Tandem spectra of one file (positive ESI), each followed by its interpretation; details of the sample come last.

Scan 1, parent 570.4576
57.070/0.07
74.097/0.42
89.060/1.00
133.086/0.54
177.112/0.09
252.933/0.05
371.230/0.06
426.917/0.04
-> Ion formula probably C29H64NO9+. Likely class: Organooxygen compounds. Confidence 0.83. Elutes at 11.2 min.
Assigned peaks: m/z 57.070 C4H9+; m/z 89.060 C4H9O2+; m/z 133.086 C6H13O3+; m/z 177.112 C8H17O4+

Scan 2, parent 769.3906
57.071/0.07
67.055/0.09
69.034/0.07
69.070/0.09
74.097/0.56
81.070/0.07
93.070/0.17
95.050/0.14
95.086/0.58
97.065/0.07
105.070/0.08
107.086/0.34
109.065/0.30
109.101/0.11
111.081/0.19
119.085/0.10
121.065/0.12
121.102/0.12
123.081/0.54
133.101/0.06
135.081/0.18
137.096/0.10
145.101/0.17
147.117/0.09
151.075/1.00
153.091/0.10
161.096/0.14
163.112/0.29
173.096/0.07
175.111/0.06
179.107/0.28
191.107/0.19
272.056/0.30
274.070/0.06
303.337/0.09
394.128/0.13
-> [M+H]+ of C41H56N2O12; a weak lead is CCCNCc1c2c(O)c3c(O)c(C)c4c(c3c1O)C(=O)C(C)(OC=CC(OC)C(C)C(OC(C)=O)C(C)C(O)C(C)C(O)C(C)C=CC=C(C)C(=O)N2)O4 or something close to it. Confidence 0.52. Elutes at 11.2 min.
Assigned peaks: m/z 57.071 C4H9+; m/z 67.055 C5H7+; m/z 69.034 C4H5O+; m/z 69.070 C5H9+; m/z 74.097 C4H12N+; m/z 81.070 C6H9+; m/z 93.070 C7H9+; m/z 95.050 C6H7O+; m/z 95.086 C7H11+; m/z 97.065 C6H9O+; m/z 105.070 C8H9+; m/z 107.086 C8H11+; m/z 109.065 C7H9O+; m/z 109.101 C8H13+; m/z 111.081 C7H11O+; m/z 119.085 C9H11+; m/z 121.065 C8H9O+; m/z 121.102 C9H13+; m/z 123.081 C8H11O+; m/z 133.101 C10H13+; m/z 135.081 C9H11O+; m/z 137.096 C9H13O+; m/z 145.101 C11H13+; m/z 147.117 C11H15+; m/z 151.075 C9H11O2+; m/z 153.091 C9H13O2+; m/z 161.096 C11H13O+; m/z 163.112 C11H15O+; m/z 173.096 C12H13O+; m/z 175.111 C12H15O+; m/z 179.107 C11H15O2+; m/z 191.107 C12H15O2+; m/z 272.056 C14H10NO5+; m/z 394.128 C22H20NO6+
Structure candidates for C41H56N2O12 [M+H]+, most likely first: CCN(CC)C(=O)COc1cc2c(O)c3c(O)c(C)c4c(c13)C(=O)C(C)(OC=CC(OC)C(C)C(O)C(C)C(O)C(C)C(O)C(C)C=CC=C(C)C(=O)N2)O4 0.29; CCCNCc1c2c(O)c3c(O)c(C)c4c(c3c1O)C(=O)C(C)(OC=CC(OC)C(C)C(OC(C)=O)C(C)C(O)C(C)C(O)C(C)C=CC=C(C)C(=O)N2)O4 0.07; other 0.64

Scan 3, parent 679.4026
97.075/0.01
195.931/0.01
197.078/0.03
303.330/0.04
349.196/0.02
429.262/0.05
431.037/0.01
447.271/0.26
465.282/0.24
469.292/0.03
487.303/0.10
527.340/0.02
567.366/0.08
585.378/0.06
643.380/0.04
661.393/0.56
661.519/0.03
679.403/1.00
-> [M+Na]+ of C35H60O11; a weak lead is Monensin B, COC(C(C)C(=O)O)C(C)C1OC2(CCC(C)(C3CCC(C)(C4OC(C5OC(O)(CO)C(C)CC5C)CC4C)O3)O2)CC(O)C1C or something close to it. Likely class: Fatty Acyls. Confidence 0.52. Elutes at 11.1 min.
Assigned peaks: m/z 197.078 C8H14NaO4+; m/z 429.262 C24H38NaO5+; m/z 447.271 C24H40NaO6+; m/z 465.282 C24H42NaO7+; m/z 487.303 C27H44NaO6+; m/z 661.393 C35H58NaO10+; m/z 679.403 C35H60NaO11+ precursor
Structure candidates for C35H60O11 [M+Na]+, most likely first: Monensin B, COC(C(C)C(=O)O)C(C)C1OC2(CCC(C)(C3CCC(C)(C4OC(C5OC(O)(CO)C(C)CC5C)CC4C)O3)O2)CC(O)C1C 0.43; other 0.57

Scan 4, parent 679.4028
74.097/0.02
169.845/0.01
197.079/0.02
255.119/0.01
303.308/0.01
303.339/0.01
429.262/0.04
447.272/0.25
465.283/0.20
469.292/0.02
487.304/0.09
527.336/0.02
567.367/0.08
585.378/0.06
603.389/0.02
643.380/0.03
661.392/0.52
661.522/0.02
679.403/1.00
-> [M+Na]+ of C35H60O11; a weak lead is Monensin B, COC(C(C)C(=O)O)C(C)C1OC2(CCC(C)(C3CCC(C)(C4OC(C5OC(O)(CO)C(C)CC5C)CC4C)O3)O2)CC(O)C1C or something close to it. Likely class: Fatty Acyls. Confidence 0.52. Elutes at 11.2 min.
Assigned peaks: m/z 429.262 C24H38NaO5+; m/z 447.272 C24H40NaO6+; m/z 465.283 C24H42NaO7+; m/z 487.304 C27H44NaO6+; m/z 661.392 C35H58NaO10+; m/z 679.403 C35H60NaO11+ precursor
Structure candidates for C35H60O11 [M+Na]+, most likely first: Monensin B, COC(C(C)C(=O)O)C(C)C1OC2(CCC(C)(C3CCC(C)(C4OC(C5OC(O)(CO)C(C)CC5C)CC4C)O3)O2)CC(O)C1C 0.43; other 0.57

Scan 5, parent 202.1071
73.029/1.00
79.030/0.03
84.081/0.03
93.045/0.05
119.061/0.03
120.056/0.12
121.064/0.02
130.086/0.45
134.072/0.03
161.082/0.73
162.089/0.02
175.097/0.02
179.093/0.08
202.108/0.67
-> Ion formula probably C9H16NO4+. The call may need more than this one scan. Confidence 0.84. Elutes at 11.3 min.
Assigned peaks: m/z 73.029 C3H5O2+; m/z 130.086 C6H12NO2+; m/z 202.108 C9H16NO4+ precursor

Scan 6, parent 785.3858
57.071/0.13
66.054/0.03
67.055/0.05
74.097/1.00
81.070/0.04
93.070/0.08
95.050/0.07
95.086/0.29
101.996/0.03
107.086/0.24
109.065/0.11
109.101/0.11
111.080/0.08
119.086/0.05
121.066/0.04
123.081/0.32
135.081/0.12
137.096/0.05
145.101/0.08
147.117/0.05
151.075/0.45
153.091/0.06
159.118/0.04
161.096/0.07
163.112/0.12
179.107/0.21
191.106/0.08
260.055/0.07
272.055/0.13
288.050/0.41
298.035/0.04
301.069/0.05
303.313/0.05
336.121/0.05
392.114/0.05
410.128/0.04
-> Ion formula probably C41H57N2O13+. Confidence 0.71. Elutes at 11.3 min.
Assigned peaks: m/z 57.071 C4H9+; m/z 67.055 C5H7+; m/z 74.097 C4H12N+; m/z 93.070 C7H9+; m/z 95.050 C6H7O+; m/z 95.086 C7H11+; m/z 107.086 C8H11+; m/z 109.065 C7H9O+; m/z 109.101 C8H13+; m/z 111.080 C7H11O+; m/z 119.086 C9H11+; m/z 121.066 C8H9O+; m/z 123.081 C8H11O+; m/z 135.081 C9H11O+; m/z 137.096 C9H13O+; m/z 145.101 C11H13+; m/z 147.117 C11H15+; m/z 151.075 C9H11O2+; m/z 153.091 C9H13O2+; m/z 161.096 C11H13O+; m/z 163.112 C11H15O+; m/z 179.107 C11H15O2+; m/z 191.106 C12H15O2+; m/z 260.055 C13H10NO5+; m/z 272.055 C14H10NO5+; m/z 288.050 C14H10NO6+; m/z 298.035 C15H8NO6+; m/z 392.114 C22H18NO6+

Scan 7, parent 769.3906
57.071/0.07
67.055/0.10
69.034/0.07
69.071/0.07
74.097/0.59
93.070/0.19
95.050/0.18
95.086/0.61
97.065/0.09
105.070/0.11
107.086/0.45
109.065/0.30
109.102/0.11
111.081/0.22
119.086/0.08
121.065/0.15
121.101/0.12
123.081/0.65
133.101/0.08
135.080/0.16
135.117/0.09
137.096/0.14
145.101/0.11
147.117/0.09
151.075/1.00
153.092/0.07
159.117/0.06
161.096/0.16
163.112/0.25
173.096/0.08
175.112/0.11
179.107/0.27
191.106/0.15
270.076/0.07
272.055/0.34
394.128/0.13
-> [M+H]+ of C41H56N2O12; a weak lead is CCCNCc1c2c(O)c3c(O)c(C)c4c(c3c1O)C(=O)C(C)(OC=CC(OC)C(C)C(OC(C)=O)C(C)C(O)C(C)C(O)C(C)C=CC=C(C)C(=O)N2)O4 or something close to it. Confidence 0.52. Elutes at 11.3 min.
Assigned peaks: m/z 57.071 C4H9+; m/z 67.055 C5H7+; m/z 69.034 C4H5O+; m/z 69.071 C5H9+; m/z 74.097 C4H12N+; m/z 93.070 C7H9+; m/z 95.050 C6H7O+; m/z 95.086 C7H11+; m/z 97.065 C6H9O+; m/z 105.070 C8H9+; m/z 107.086 C8H11+; m/z 109.065 C7H9O+; m/z 109.102 C8H13+; m/z 111.081 C7H11O+; m/z 119.086 C9H11+; m/z 121.065 C8H9O+; m/z 121.101 C9H13+; m/z 123.081 C8H11O+; m/z 133.101 C10H13+; m/z 135.080 C9H11O+; m/z 135.117 C10H15+; m/z 137.096 C9H13O+; m/z 145.101 C11H13+; m/z 147.117 C11H15+; m/z 151.075 C9H11O2+; m/z 153.092 C9H13O2+; m/z 159.117 C12H15+; m/z 161.096 C11H13O+; m/z 163.112 C11H15O+; m/z 173.096 C12H13O+; m/z 175.112 C12H15O+; m/z 179.107 C11H15O2+; m/z 270.076 C15H12NO4+; m/z 272.055 C14H10NO5+; m/z 394.128 C22H20NO6+
Structure candidates for C41H56N2O12 [M+H]+, most likely first: CCN(CC)C(=O)COc1cc2c(O)c3c(O)c(C)c4c(c13)C(=O)C(C)(OC=CC(OC)C(C)C(O)C(C)C(O)C(C)C(O)C(C)C=CC=C(C)C(=O)N2)O4 0.29; CCCNCc1c2c(O)c3c(O)c(C)c4c(c3c1O)C(=O)C(C)(OC=CC(OC)C(C)C(OC(C)=O)C(C)C(O)C(C)C(O)C(C)C=CC=C(C)C(=O)N2)O4 0.07; other 0.64

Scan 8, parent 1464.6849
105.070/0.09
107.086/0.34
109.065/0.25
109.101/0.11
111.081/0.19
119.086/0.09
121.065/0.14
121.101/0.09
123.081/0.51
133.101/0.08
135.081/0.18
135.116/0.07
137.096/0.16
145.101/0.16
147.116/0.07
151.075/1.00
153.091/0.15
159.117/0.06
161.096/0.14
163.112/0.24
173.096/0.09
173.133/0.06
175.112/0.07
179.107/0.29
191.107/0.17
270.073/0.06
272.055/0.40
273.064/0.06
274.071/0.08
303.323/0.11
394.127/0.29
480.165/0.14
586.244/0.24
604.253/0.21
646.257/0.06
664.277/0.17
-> Fragments with one fitting formula: 173.133 C13H17+, 173.096 C12H13O+, 163.112 C11H15O+, 159.117 C12H15+, 151.075 C9H11O2+, 145.101 C11H13+, 137.096 C9H13O+, 135.081 C9H11O+, 133.101 C10H13+, 123.081 C8H11O+, 121.101 C9H13+, 121.065 C8H9O+, 119.086 C9H11+, 111.081 C7H11O+, 109.101 C8H13+, 109.065 C7H9O+, 107.086 C8H11+, 105.070 C8H9+. No confident formula. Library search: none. Elutes at 11.3 min.

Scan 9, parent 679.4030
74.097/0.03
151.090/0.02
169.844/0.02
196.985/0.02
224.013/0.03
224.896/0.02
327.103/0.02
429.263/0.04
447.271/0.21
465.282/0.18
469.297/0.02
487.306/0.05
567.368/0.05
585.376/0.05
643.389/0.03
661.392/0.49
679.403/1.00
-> [M+Na]+ of C35H60O11; a weak lead is Monensin B, COC(C(C)C(=O)O)C(C)C1OC2(CCC(C)(C3CCC(C)(C4OC(C5OC(O)(CO)C(C)CC5C)CC4C)O3)O2)CC(O)C1C or something close to it. Likely class: Fatty Acyls. Confidence 0.52. Elutes at 11.3 min.
Assigned peaks: m/z 465.282 C24H42NaO7+; m/z 585.376 C33H54NaO7+; m/z 661.392 C35H58NaO10+; m/z 679.403 C35H60NaO11+ precursor
Structure candidates for C35H60O11 [M+Na]+, most likely first: Monensin B, COC(C(C)C(=O)O)C(C)C1OC2(CCC(C)(C3CCC(C)(C4OC(C5OC(O)(CO)C(C)CC5C)CC4C)O3)O2)CC(O)C1C 0.43; other 0.57

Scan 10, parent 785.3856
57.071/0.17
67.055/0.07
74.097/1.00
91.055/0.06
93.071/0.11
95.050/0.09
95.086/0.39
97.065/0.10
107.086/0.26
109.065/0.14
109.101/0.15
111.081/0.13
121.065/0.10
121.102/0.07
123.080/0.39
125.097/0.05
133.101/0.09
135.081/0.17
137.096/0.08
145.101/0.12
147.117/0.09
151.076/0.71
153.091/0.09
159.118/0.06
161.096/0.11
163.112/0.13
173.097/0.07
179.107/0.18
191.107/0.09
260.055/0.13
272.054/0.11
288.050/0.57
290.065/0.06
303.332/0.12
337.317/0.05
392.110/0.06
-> Ion C41H57N2O13+, likely [M+H]+ of C41H56N2O13; structure open. Confidence 0.71. Elutes at 11.1 min.
Assigned peaks: m/z 57.071 C4H9+; m/z 67.055 C5H7+; m/z 74.097 C4H12N+; m/z 91.055 C7H7+; m/z 93.071 C7H9+; m/z 95.050 C6H7O+; m/z 95.086 C7H11+; m/z 97.065 C6H9O+; m/z 107.086 C8H11+; m/z 109.065 C7H9O+; m/z 109.101 C8H13+; m/z 111.081 C7H11O+; m/z 121.065 C8H9O+; m/z 121.102 C9H13+; m/z 123.080 C8H11O+; m/z 133.101 C10H13+; m/z 135.081 C9H11O+; m/z 137.096 C9H13O+; m/z 145.101 C11H13+; m/z 147.117 C11H15+; m/z 151.076 C9H11O2+; m/z 153.091 C9H13O2+; m/z 159.118 C12H15+; m/z 161.096 C11H13O+; m/z 163.112 C11H15O+; m/z 173.097 C12H13O+; m/z 179.107 C11H15O2+; m/z 191.107 C12H15O2+; m/z 260.055 C13H10NO5+

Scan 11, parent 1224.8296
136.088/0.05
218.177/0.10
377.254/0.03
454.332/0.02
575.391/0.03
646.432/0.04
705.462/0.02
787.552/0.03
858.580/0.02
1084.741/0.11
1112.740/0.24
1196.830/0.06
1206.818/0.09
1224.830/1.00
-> Ion C62H111N11NaO12+, likely [M+Na]+ of C62H111N11O12; structure open. Elutes at 11.3 min.

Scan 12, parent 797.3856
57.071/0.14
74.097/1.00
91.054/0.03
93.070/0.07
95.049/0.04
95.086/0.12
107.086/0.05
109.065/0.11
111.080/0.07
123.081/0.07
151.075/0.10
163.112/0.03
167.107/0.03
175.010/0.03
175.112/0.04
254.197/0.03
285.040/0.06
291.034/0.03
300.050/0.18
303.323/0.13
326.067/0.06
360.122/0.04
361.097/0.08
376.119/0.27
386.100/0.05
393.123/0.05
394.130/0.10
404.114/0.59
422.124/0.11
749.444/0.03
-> Ion C42H57N2O13+, likely [M+H]+ of C42H56N2O13; structure open. A better scan would help confirm this. Confidence 0.72. Elutes at 11.3 min.
Assigned peaks: m/z 57.071 C4H9+; m/z 74.097 C4H12N+; m/z 93.070 C7H9+; m/z 95.086 C7H11+; m/z 107.086 C8H11+; m/z 109.065 C7H9O+; m/z 111.080 C7H11O+; m/z 123.081 C8H11O+; m/z 151.075 C9H11O2+; m/z 285.040 C15H9O6+; m/z 300.050 C15H10NO6+; m/z 326.067 C17H12NO6+; m/z 376.119 C22H18NO5+; m/z 393.123 C25H17N2O3+; m/z 394.130 C22H20NO6+; m/z 404.114 C23H18NO6+; m/z 422.124 C23H20NO7+

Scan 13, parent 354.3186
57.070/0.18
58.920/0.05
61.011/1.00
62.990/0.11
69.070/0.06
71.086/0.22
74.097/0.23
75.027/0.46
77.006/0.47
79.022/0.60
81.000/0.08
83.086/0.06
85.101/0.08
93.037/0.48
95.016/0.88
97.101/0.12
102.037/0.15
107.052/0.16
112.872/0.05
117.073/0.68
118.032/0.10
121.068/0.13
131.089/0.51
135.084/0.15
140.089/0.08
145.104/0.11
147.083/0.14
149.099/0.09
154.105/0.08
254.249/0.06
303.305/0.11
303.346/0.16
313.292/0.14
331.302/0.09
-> Fragments with one fitting formula: 97.101 C7H13+, 85.101 C6H13+, 83.086 C6H11+, 74.097 C4H12N+, 71.086 C5H11+, 69.070 C5H9+. No confident formula. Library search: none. Elutes at 11.3 min.

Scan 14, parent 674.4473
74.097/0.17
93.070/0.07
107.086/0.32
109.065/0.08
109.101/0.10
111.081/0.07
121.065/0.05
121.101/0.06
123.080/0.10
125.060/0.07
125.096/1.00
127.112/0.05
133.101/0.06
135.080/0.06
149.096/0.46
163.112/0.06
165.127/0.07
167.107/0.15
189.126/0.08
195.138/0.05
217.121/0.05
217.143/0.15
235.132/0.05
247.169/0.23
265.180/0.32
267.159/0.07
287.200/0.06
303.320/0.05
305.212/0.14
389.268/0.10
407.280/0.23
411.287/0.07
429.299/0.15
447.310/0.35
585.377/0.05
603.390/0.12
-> [M+NH4]+ of C35H60O11; a weak lead is Monensin B, COC(C(C)C(=O)O)C(C)C1OC2(CCC(C)(C3CCC(C)(C4OC(C5OC(O)(CO)C(C)CC5C)CC4C)O3)O2)CC(O)C1C or something close to it. Likely class: Fatty Acyls. Confidence 0.52. Elutes at 11.1 min.
Assigned peaks: m/z 93.070 C7H9+; m/z 107.086 C8H11+; m/z 109.065 C7H9O+; m/z 109.101 C8H13+; m/z 111.081 C7H11O+; m/z 121.065 C8H9O+; m/z 121.101 C9H13+; m/z 123.080 C8H11O+; m/z 125.060 C7H9O2+; m/z 125.096 C8H13O+; m/z 127.112 C8H15O+; m/z 133.101 C10H13+; m/z 135.080 C9H11O+; m/z 149.096 C10H13O+; m/z 163.112 C11H15O+; m/z 165.127 C11H17O+; m/z 167.107 C10H15O2+; m/z 195.138 C12H19O2+; m/z 217.143 C11H21O4+; m/z 247.169 C16H23O2+; m/z 265.180 C16H25O3+; m/z 267.159 C15H23O4+; m/z 305.212 C19H29O3+; m/z 407.280 C24H39O5+; m/z 603.390 C35H55O8+
Structure candidates for C35H60O11 [M+NH4]+, most likely first: Monensin B, COC(C(C)C(=O)O)C(C)C1OC2(CCC(C)(C3CCC(C)(C4OC(C5OC(O)(CO)C(C)CC5C)CC4C)O3)O2)CC(O)C1C 0.42; CCC1(C2OC(C3OC(O)(CO)C(C)CC3C)CC2C)CCC(C2(C)CCC3(CC(O)C(C)C(C(C)C(O)C(C)C(=O)O)O3)O2)O1 0.05; other 0.53

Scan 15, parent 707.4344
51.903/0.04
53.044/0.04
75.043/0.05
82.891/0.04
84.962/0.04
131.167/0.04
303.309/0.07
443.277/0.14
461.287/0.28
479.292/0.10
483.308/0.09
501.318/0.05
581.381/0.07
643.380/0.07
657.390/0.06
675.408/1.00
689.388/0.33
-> Ion C37H64NaO11+, likely [M+Na]+ of C37H64O11; structure open. Likely class: Fatty Acyls. Confidence 0.97. Elutes at 11.1 min.
Assigned peaks: m/z 75.043 C3H7O2+; m/z 443.277 C25H40NaO5+; m/z 461.287 C25H42NaO6+; m/z 483.308 C28H44NaO5+; m/z 501.318 C28H46NaO6+; m/z 675.408 C36H60NaO10+
Structure candidates for C37H64O11 [M+Na]+, most likely first: CCC1(C2OC(C3OC(O)(CO)C(C)CC3C)CC2C)CCC(C2(C)CCC3(CC(O)C(C)C(C(C)C(OC)C(C)C(=O)OC)O3)O2)O1 0.17; CCC1(C2OC(C3OC(CO)(OC)C(C)CC3C)CC2C)CCC(C2(C)CCC3(CC(O)C(C)C(C(C)C(OC)C(C)C(=O)O)O3)O2)O1 0.16; Kijimicin, CCC(O)C1(C)CC(C)C(O)(C2CC(C)C(C3(C)CCC(C4CCC5(O4)OC(C(C)C(OC)C(C)C(=O)O)C(C)C(OC)C5C)O3)O2)O1 0.04; CCC1(C2OC(C3OC(O)(CO)C(C)CC3C)CC2C)CCC(C2(C)CCC3(CC(OC)C(C)C(C(C)C(OC)C(C)C(=O)O)O3)O2)O1 0.04; CCC1(C2OC(C3OC(O)(CO)C(C)CC3C)CC2C)CCC(C2(C)CCC3(CC(O)C(C)C(C(C)C(CCCC(=O)O)OC)O3)O2)O1 0.03; other 0.56

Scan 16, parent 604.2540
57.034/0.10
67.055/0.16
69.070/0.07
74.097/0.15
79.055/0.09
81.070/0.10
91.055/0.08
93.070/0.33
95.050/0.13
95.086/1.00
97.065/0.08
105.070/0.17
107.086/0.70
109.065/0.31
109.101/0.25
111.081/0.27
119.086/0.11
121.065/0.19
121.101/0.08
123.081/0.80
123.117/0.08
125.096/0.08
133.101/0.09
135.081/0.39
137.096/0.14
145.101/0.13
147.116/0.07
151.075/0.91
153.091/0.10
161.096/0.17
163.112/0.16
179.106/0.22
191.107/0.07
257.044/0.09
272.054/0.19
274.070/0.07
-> Ion formula probably C34H38NO9+. Confidence 0.59. Elutes at 11.2 min.
Assigned peaks: m/z 57.034 C3H5O+; m/z 67.055 C5H7+; m/z 69.070 C5H9+; m/z 74.097 C4H12N+; m/z 79.055 C6H7+; m/z 81.070 C6H9+; m/z 91.055 C7H7+; m/z 93.070 C7H9+; m/z 95.050 C6H7O+; m/z 95.086 C7H11+; m/z 97.065 C6H9O+; m/z 105.070 C8H9+; m/z 107.086 C8H11+; m/z 109.065 C7H9O+; m/z 109.101 C8H13+; m/z 111.081 C7H11O+; m/z 119.086 C9H11+; m/z 121.065 C8H9O+; m/z 121.101 C9H13+; m/z 123.081 C8H11O+; m/z 123.117 C9H15+; m/z 125.096 C8H13O+; m/z 133.101 C10H13+; m/z 135.081 C9H11O+; m/z 137.096 C9H13O+; m/z 145.101 C11H13+; m/z 147.116 C11H15+; m/z 151.075 C9H11O2+; m/z 153.091 C9H13O2+; m/z 161.096 C11H13O+; m/z 163.112 C11H15O+; m/z 179.106 C11H15O2+; m/z 191.107 C12H15O2+; m/z 257.044 C14H9O5+; m/z 274.070 C14H12NO5+
Structure candidates for C34H41NO11 [M+H-2H2O]+, most likely first: Demethyl-desacetyl-rifamycin S, CC1=CC=CC(C)C(O)C(C)C(O)C(C)C(O)C(C)C(O)C=COC2(C)Oc3c(C)c(O)c4c(c3C2=O)C(=O)C=C(NC1=O)C4=O 0.10; other 0.90

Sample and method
Mass spectrometer: Q Exactive HF
Preparation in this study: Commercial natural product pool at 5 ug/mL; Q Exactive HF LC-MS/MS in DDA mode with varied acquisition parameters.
Method: DDA, AGC target 1E5
Dose: 5 ug/mL
Material: commercial natural products pool
Dataset: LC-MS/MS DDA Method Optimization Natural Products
Keywords: Natural compounds, Parameters, DDA
Repository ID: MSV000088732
